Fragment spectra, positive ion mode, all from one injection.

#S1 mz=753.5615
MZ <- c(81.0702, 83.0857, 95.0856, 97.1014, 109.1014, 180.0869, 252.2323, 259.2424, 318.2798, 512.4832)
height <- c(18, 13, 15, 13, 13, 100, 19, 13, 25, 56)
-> Small ions: 109.1014 C8H13+, 97.1014 C7H13+, 95.0856 C7H11+, 83.0857 C6H11+, 81.0702 C6H9+. Candidate ion formulas, none certain: C42H77N2O9+ (score 0.49, explains 100%). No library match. tR 9.6 min.

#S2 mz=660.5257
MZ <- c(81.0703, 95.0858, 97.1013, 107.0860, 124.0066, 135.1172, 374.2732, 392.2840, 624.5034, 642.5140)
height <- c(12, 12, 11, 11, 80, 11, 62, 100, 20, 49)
label <- c("C6H9+", "C7H11+", "C7H13+", "C8H11+", "C2H6NO3S+", "C10H15+", "C20H40NO3S+", "C20H42NO4S+", "C37H70NO4S+", "C37H72NO5S+")
-> Best ion formula, uncertain: C37H74NO6S+. tR 9.6 min.
Structure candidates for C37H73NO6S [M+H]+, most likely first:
  CCCCCCCCCCCCCCCC=CC(O)C(CS(=O)(=O)O)NC(=O)C(O)CCCCCCCCCCCCCCC 9%
  CC(C)CCCCCCCCCCCCC=CC(O)C(CS(=O)(=O)O)NC(=O)CC(O)CCCCCCCCCCCC(C)C (in silico) 4%
  not listed 87%

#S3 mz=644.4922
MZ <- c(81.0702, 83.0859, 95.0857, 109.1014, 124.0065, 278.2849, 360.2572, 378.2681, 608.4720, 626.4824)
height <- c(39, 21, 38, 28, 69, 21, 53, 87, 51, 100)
label <- c("C6H9+", "C6H11+", "C7H11+", "C8H13+", "C2H6NO3S+", "C19H36N+", "C19H38NO3S+", "C19H40NO4S+", "C36H66NO4S+", "C36H68NO5S+")
-> Ion C36H70NO6S+, likely [M+H]+ of C36H69NO6S; structure open. tR 9.6 min.

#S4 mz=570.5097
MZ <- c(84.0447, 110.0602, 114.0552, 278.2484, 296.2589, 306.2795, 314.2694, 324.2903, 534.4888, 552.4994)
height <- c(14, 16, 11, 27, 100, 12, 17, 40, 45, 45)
label <- c("C4H6NO+", "C6H8NO+", "C5H8NO2+", "C18H32NO+", "C18H34NO2+", "C20H36NO+", "C18H36NO3+", "C20H38NO2+", "C34H64NO3+", "C34H66NO4+")
-> A weak lead: Cer 34:1;O4, C34H67NO5, [M+H]+. tR 9.7 min.

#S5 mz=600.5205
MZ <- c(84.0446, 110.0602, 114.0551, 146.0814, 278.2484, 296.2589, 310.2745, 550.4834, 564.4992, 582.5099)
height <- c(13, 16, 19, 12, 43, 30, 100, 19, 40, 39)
label <- c("C4H6NO+", "C6H8NO+", "C5H8NO2+", "C6H12NO3+", "C18H32NO+", "C18H34NO2+", "C19H36NO2+", "C34H64NO4+", "C35H66NO4+", "C35H68NO5+")
-> A weak lead: Cer 35:1;O5, C35H69NO6, [M+H]+. tR 9.8 min.

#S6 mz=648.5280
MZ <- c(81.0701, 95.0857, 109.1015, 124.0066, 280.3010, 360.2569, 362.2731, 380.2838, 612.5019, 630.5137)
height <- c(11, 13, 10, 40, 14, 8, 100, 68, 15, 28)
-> Small ions: 109.1015 C8H13+, 95.0857 C7H11+, 81.0701 C6H9+. No confident formula. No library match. tR 9.8 min.

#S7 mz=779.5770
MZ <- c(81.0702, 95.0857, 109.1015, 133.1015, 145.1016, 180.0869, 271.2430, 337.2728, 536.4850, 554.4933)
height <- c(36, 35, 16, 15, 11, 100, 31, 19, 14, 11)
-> Small ions: 145.1016 C11H13+, 133.1015 C10H13+, 109.1015 C8H13+, 95.0857 C7H11+, 81.0702 C6H9+. No confident formula. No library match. tR 9.9 min.

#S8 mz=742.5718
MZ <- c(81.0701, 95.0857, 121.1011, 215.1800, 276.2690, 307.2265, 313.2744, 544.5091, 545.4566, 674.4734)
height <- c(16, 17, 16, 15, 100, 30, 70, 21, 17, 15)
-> Small ions: 95.0857 C7H11+, 81.0701 C6H9+. No confident formula. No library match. tR 10.1 min.

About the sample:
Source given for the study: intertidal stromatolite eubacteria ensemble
MS platform: Q Exactive
Preparation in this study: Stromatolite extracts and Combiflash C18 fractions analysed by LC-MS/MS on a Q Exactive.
Sample metadata: setting: intertidal pool
Study: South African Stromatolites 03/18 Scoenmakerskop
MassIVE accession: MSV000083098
